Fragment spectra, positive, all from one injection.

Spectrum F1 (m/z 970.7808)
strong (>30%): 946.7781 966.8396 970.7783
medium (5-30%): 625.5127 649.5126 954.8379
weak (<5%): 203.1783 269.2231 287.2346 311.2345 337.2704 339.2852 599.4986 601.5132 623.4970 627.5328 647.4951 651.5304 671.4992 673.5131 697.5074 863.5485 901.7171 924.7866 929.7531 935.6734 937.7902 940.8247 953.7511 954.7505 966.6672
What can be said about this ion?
The ion is C63H104NO6+. Retention 10.1 min.

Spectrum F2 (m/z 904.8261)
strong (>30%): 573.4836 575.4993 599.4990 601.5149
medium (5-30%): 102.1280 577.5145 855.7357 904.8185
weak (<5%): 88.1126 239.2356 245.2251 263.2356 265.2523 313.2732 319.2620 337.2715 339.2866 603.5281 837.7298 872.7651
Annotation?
Best ion formula, uncertain: C57H110NO6+. Retention 10.2 min.

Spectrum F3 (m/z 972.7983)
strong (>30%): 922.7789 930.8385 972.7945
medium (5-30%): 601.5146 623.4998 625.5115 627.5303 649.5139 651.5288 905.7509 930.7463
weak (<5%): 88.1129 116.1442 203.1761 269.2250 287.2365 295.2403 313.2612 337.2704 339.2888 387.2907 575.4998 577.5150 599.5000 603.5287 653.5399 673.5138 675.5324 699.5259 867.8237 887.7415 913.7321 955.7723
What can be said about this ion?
Best ion formula, uncertain: C63H106NO6+. Likely class: Glycerolipids. Confidence 0.89. Retention 10.3 min.
Assigned peaks: m/z 339.2888 C21H39O3+; m/z 575.4998 C37H67O4+; m/z 599.5000 C39H67O4+; m/z 601.5146 C39H69O4+; m/z 603.5287 C39H71O4+; m/z 623.4998 C41H67O4+; m/z 627.5303 C41H71O4+; m/z 649.5139 C43H69O4+; m/z 651.5288 C43H71O4+; m/z 905.7509 C59H101O6+ loss of C4H5N; m/z 922.7789 C59H104NO6+ loss of C4H2; m/z 930.7463 C60H100NO6+ loss of C3H6; m/z 955.7723 C63H103O6+ loss of NH3; m/z 972.7945 precursor

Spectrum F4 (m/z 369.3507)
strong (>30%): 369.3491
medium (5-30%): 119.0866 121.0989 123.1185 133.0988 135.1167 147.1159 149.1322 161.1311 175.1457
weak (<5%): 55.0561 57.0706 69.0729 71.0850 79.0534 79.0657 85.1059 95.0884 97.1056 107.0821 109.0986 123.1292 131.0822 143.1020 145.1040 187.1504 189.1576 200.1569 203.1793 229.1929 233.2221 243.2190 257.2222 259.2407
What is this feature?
The ion is C27H45+. Retention 10.4 min.

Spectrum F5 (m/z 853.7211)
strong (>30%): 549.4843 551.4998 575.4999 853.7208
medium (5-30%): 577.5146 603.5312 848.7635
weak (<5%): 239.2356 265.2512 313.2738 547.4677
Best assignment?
Best ion formula, uncertain: C53H98NaO6+. Confidence 0.69. Retention 10.4 min.

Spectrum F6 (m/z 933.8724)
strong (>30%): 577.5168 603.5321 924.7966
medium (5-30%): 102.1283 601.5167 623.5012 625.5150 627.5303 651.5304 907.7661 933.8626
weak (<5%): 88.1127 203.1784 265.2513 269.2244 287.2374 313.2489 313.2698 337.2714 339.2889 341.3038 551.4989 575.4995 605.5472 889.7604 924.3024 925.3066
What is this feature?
Best ion formula, uncertain: C59H114NO6+. The selected precursor is its M+1 isotope peak. Retention 10.5 min.

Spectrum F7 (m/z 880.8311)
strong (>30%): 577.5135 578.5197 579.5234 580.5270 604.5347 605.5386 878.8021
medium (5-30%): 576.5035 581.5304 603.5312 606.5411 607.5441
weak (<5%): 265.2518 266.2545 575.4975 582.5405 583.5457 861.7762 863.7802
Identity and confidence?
The ion is C55H110NO6+. Some main peaks are unassigned, so the spectrum may be mixed. Retention 10.7 min.

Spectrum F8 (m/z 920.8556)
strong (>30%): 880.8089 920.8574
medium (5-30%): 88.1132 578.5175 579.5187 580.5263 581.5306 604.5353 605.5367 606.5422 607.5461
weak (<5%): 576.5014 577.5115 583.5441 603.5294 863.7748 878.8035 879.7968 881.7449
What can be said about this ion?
The ion is C58H114NO6+. Likely class: Glycerolipids. Confidence 0.98. Retention 10.7 min.
Assigned peaks: m/z 578.5175 C36H68NO4+; m/z 580.5263 C36H70NO4+; m/z 606.5422 C38H72NO4+; m/z 920.8574 precursor

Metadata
Run details: run type: pooled QC
Study: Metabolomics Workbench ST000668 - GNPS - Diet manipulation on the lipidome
